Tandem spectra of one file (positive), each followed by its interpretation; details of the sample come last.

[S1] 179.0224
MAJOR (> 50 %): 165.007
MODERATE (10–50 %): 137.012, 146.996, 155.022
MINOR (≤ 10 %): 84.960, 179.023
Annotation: Reads as calcium adduct ion (CaC4H11O5+). Observed at 1.6 min.

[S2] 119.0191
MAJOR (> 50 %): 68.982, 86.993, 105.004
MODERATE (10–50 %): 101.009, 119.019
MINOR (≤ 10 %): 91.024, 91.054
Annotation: Reads as magnesium adduct ion (MgC2H7O4+). Observed at 1.6 min.

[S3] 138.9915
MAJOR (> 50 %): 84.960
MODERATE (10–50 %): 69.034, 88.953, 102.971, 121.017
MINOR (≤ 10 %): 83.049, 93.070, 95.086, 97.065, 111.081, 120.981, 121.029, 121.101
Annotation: Reads as calcium adduct ion (CaCH7O5+). Observed at 1.6 min.

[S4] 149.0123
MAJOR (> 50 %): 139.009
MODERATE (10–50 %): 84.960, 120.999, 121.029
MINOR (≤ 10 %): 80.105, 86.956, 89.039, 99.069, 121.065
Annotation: Not annotated. Observed at 1.6 min.

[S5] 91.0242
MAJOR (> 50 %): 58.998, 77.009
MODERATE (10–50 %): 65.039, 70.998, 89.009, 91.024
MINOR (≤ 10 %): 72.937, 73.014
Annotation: Precursor loses CH4O to 58.998. Observed at 1.6 min.

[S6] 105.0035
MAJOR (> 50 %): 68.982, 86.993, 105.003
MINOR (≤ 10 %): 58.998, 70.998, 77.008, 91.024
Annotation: Reads as magnesium adduct ion (MgCH5O4+). Observed at 1.6 min.

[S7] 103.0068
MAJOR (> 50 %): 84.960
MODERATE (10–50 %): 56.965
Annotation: Reads as calcium adduct ion (CaC2H7O2+). Observed at 1.6 min.

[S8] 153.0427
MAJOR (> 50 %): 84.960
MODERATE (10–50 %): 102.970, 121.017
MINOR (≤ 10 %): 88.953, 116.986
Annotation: Reads as magnesium adduct ion (MgC3H13O3S+). Observed at 1.6 min.

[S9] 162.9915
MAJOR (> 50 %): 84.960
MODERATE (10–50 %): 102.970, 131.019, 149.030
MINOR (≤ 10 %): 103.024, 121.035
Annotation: Reads as magnesium adduct ion (MgC3H7O4S+). Observed at 1.6 min.

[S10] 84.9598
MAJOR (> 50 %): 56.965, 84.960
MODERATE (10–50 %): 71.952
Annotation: Reads as inorganic or metal-containing ion. A better scan would help confirm this. Observed at 1.6 min.

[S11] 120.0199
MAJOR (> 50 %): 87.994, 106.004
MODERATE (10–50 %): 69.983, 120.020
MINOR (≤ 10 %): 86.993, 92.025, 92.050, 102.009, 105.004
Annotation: Precursor loses CH4O to 87.994. Observed at 1.6 min.

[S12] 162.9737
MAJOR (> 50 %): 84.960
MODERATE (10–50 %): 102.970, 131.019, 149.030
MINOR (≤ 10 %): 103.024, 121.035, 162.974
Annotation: Reads as inorganic or metal-containing ion. Observed at 1.6 min.

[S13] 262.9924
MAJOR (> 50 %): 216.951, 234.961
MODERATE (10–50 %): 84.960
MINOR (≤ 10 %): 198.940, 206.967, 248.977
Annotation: Reads as inorganic or metal-containing ion. Observed at 1.6 min.

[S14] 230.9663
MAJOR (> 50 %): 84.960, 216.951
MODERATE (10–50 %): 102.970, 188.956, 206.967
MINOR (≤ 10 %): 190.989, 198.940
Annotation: Reads as inorganic or metal-containing ion. Observed at 1.6 min.

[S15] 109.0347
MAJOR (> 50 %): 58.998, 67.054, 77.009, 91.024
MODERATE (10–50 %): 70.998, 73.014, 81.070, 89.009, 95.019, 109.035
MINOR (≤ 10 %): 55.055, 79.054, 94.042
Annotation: Reads as magnesium adduct ion (MgCH9O4+). Observed at 1.6 min.

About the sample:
MS platform: Q Exactive HF
Preparation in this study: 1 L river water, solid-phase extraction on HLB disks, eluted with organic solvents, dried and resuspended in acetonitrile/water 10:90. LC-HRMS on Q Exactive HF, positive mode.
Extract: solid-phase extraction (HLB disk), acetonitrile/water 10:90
Setting: river, Luxembourg monitoring
Material: river surface water
Method: LC-HRMS Q Exactive HF, positive mode
Project: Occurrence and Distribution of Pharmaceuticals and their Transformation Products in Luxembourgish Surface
